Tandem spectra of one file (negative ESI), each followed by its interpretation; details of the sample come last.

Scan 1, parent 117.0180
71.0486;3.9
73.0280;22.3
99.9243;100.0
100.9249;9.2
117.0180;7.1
Likely inorganic or metal-containing ion. The spectrum may be mixed. Retention time: 27.7 min. Collision energy 21.5.

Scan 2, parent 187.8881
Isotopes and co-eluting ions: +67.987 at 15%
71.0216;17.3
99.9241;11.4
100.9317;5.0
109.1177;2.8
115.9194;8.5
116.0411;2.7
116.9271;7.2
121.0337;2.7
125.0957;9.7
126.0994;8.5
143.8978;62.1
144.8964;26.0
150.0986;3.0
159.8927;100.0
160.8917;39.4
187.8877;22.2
Likely inorganic or metal-containing ion. Retention time: 27.7 min. Collision energy 21.5.

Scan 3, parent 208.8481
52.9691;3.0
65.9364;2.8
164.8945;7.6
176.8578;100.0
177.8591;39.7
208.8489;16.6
Likely inorganic or metal-containing ion. Retention time: 27.7 min. Collision energy 21.5.

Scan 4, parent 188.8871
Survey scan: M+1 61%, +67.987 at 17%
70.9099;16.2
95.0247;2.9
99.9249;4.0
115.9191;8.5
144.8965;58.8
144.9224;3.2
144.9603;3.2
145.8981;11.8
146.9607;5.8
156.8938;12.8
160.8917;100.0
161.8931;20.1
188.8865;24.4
Likely inorganic or metal-containing ion. Retention time: 27.7 min. Collision energy 21.5.

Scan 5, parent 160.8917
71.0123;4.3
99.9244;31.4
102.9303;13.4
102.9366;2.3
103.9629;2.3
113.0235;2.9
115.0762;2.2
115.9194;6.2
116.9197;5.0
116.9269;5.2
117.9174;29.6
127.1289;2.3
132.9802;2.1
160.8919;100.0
Likely inorganic or metal-containing ion. The spectrum may be mixed. Retention time: 27.7 min. Collision energy 21.5.

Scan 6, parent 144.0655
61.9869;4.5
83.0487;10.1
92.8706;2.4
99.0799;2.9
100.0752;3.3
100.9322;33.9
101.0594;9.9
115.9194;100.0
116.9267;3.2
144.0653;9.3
Likely inorganic or metal-containing ion. Retention time: 27.7 min. Collision energy 21.5.

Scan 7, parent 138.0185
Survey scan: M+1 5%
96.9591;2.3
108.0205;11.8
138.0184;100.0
Likely inorganic or metal-containing ion. This scan alone may not settle the call. Retention time: 27.7 min. Collision energy 21.5.

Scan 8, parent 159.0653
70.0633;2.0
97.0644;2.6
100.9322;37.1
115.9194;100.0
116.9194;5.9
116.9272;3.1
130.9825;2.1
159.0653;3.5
Likely inorganic or metal-containing ion. The spectrum may be mixed. Retention time: 27.7 min. Collision energy 21.5.

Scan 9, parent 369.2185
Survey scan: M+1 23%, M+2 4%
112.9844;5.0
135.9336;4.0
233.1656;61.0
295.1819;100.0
Ion formula C22H29N2O3-; adduct and structure open. This scan alone may not settle the call. Retention time: 27.7 min. Collision energy 21.5.
Peak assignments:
- 233.1656 = C14H21N2O- loss of C8H8O2
- 295.1819 = C19H23N2O- loss of C3H6O2

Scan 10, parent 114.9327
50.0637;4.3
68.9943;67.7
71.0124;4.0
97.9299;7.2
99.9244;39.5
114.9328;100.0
Likely inorganic or metal-containing ion. This scan alone may not settle the call. The spectrum may be mixed. Retention time: 27.7 min. Collision energy 21.5.

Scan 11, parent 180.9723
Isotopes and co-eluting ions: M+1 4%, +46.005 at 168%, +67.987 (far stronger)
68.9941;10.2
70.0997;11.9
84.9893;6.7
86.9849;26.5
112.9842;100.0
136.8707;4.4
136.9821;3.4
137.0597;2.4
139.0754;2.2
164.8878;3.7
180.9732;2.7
Likely inorganic or metal-containing ion. Retention time: 27.7 min. Collision energy 21.5.

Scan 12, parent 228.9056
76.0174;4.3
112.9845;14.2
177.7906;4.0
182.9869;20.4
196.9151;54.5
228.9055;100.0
Likely inorganic or metal-containing ion. Retention time: 27.7 min. Collision energy 21.5.

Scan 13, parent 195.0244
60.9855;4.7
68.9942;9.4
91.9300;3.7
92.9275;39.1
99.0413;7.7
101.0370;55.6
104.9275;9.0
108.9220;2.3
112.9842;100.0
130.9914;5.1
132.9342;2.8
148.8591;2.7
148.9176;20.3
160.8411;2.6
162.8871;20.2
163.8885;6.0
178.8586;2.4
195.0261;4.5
Likely inorganic or metal-containing ion. The spectrum may be mixed. Retention time: 27.7 min. Collision energy 21.5.

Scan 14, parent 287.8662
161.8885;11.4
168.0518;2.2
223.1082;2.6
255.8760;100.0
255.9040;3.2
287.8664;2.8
Likely inorganic or metal-containing ion. This scan alone may not settle the call. Retention time: 27.7 min. Collision energy 21.5.

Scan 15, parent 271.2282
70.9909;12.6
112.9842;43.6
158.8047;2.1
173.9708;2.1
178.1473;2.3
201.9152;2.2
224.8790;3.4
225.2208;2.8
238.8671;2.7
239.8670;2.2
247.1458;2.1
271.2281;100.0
Best ion formula, uncertain: C16H31O3-. The spectrum may be mixed. Retention time: 27.7 min. Collision energy 21.5.

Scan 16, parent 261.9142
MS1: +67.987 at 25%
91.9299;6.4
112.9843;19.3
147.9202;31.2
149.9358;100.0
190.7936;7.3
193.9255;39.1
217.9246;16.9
Likely inorganic or metal-containing ion. Retention time: 27.7 min. Collision energy 21.5.

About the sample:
Organism or sample type: Solanum lycopersicum
MS platform: Thermo Q Exactive Plus Orbitrap
Preparation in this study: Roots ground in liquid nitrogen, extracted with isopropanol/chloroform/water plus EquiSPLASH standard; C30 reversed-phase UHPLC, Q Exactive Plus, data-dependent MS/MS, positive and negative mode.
Run details: strain: Moneymaker; method: C30 reversed phase, negative mode; extract: isopropanol/chloroform/methanol lipid extraction; treatment: hypoxia (48 h waterlogging); material: roots
Data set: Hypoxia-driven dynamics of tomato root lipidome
